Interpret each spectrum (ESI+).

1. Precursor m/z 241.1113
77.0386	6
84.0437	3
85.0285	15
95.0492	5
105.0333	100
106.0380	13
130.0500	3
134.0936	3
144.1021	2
Small ions: 77.0386 C6H5+. RT 1.2 min.

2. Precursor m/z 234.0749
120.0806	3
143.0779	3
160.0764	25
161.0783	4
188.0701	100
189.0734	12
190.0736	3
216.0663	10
Likely formula C12H11NO4 ([M+H]+, ion C12H12NO4+). A better scan would help confirm this. RT 1.2 min.
Peak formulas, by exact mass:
188.0701: C11H10NO2+
Ranked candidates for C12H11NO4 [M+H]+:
Cc1c(CC(=O)O)c(=O)oc2cc(N)ccc12 (9%)
2-(2-hydroxy-1-methyl-4-oxoquinolin-3-yl)acetic acid, Cn1c(O)c(CC(=O)O)c(=O)c2ccccc21 (3%)
other (88%)

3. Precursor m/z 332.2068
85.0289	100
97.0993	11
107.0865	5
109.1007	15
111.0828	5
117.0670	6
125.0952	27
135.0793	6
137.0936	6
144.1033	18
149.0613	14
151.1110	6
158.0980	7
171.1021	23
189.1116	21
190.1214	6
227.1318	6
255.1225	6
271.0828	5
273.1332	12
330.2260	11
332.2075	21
Composition C16H30NO6+; not identified further. A better scan would help confirm this. RT 3.0 min.
Peak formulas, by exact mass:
85.0289: C4H5O2+
109.1007: C8H13+
125.0952: C8H13O+
135.0793: C9H11O+
151.1110: C10H15O+
189.1116: C9H17O4+
255.1225: C13H19O5+
273.1332: C13H21O6+
332.2075: precursor

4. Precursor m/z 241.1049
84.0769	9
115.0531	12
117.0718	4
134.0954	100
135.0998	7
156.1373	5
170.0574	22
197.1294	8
Small ions: 134.0954 C9H12N+, 115.0531 C9H7+. RT 3.2 min.

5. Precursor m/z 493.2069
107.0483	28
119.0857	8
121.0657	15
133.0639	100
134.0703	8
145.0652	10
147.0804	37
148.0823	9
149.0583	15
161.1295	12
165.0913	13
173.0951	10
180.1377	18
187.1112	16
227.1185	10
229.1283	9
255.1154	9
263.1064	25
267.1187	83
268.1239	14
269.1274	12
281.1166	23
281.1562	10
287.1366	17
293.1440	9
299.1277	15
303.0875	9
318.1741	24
Small ions: 165.0913 C10H13O2+, 134.0703 C7H8N3+, 119.0857 C9H11+. RT 3.6 min.

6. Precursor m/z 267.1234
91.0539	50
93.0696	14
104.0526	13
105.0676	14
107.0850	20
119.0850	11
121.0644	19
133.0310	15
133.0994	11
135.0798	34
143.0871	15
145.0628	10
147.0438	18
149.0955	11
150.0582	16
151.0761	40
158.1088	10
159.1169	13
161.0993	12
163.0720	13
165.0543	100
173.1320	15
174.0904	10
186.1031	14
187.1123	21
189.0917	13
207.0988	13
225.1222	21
Best ion formula, uncertain: C14H19O5+. RT 3.8 min.
Peak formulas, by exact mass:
91.0539: C7H7+
93.0696: C7H9+
107.0850: C8H11+
119.0850: C9H11+
121.0644: C8H9O+
135.0798: C9H11O+
147.0438: C9H7O2+
149.0955: C10H13O+
159.1169: C12H15+
165.0543: C9H9O3+
186.1031: C13H14O+•

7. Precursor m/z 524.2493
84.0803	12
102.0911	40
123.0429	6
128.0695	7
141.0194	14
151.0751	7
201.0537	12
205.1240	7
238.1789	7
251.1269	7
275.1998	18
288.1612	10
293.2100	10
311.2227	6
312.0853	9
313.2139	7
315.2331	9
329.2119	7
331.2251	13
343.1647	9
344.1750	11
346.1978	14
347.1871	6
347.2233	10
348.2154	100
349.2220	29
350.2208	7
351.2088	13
Best ion formula, uncertain: C26H38NO10+. This spectrum alone may not be enough to confirm it. RT 4.1 min.
Peak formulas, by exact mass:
123.0429: C7H7O2+
151.0751: C9H11O2+
201.0537: C12H9O3+
238.1789: C14H24NO2+
251.1269: C14H19O4+
275.1998: C18H27O2+
293.2100: C18H29O3+
313.2139: C21H29O2+
329.2119: C21H29O3+
331.2251: C21H31O3+
344.1750: C24H24O2+•
348.2154: C20H30NO4+
349.2220: C17H33O7+

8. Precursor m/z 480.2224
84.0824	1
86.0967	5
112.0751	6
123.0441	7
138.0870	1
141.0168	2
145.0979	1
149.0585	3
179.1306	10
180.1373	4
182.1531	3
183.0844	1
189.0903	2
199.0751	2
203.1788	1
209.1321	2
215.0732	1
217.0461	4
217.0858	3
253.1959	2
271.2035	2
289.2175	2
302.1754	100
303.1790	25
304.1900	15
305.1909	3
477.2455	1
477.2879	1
Mass differences fit C6H8O6 to 304.1900. Small ions: 123.0441 C7H7O2+. RT 4.3 min.

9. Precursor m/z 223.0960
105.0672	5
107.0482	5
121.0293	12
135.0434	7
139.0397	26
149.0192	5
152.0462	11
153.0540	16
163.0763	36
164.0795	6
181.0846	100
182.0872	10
Best ion formula, uncertain: C12H15O4+. This spectrum alone may not be enough to confirm it. RT 4.6 min.
Peak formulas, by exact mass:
107.0482: C7H7O+
135.0434: C8H7O2+
152.0462: C8H8O3+•
153.0540: C8H9O3+
181.0846: C10H13O3+
Ranked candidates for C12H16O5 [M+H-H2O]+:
CMPF, CCCc1oc(CCC(=O)O)c(C(=O)O)c1C (28%)
other (72%)

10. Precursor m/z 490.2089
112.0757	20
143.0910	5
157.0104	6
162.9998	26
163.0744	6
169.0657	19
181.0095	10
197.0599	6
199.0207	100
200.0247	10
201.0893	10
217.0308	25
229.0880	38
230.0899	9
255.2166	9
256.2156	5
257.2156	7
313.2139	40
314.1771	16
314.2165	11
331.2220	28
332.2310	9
Mass differences fit C6H8O6 to 314.1771. Small ions: 112.0757 C6H10NO+. RT 4.7 min.

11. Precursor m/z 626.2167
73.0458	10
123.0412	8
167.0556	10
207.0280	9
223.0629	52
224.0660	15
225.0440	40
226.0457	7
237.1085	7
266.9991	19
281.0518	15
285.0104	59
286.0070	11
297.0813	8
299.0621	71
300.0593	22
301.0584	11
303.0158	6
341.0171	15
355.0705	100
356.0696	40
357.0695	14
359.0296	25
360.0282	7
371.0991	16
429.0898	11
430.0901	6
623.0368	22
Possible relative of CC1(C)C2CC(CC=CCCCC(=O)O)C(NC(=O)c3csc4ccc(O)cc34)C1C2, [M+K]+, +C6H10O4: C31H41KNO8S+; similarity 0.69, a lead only. RT 10.0 min.

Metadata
Sample origin: Homo sapiens
Mass spectrometer: maXis
Material: urine
Treatment: storage in freezer for 1 month
Data set: Urine Storage Study 5.16.22
